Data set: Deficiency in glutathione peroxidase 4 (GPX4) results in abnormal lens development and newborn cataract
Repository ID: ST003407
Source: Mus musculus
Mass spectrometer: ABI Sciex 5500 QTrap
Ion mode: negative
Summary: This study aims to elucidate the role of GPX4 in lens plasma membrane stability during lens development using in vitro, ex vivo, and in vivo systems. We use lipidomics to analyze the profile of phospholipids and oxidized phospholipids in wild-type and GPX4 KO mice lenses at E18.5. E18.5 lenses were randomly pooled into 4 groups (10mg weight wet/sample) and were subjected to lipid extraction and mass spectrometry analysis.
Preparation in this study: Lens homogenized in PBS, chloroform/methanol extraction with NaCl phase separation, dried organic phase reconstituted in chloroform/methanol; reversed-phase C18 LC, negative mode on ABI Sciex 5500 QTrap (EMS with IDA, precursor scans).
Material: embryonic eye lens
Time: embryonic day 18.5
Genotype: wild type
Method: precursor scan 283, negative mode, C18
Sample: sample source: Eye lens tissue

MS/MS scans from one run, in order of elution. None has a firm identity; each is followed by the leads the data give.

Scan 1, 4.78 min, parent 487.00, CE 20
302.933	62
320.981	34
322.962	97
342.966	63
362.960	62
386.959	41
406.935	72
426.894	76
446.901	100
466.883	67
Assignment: Reads as inorganic or metal-containing ion. (p = 0.65)

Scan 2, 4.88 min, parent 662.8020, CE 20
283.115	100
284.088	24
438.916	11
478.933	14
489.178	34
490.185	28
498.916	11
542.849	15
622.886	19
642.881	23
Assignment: Reads as inorganic or metal-containing ion. (p = 0.65)

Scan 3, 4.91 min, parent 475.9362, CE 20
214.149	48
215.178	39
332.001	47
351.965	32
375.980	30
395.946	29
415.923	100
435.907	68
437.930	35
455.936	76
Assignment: Reads as inorganic or metal-containing ion. (p = 0.65)
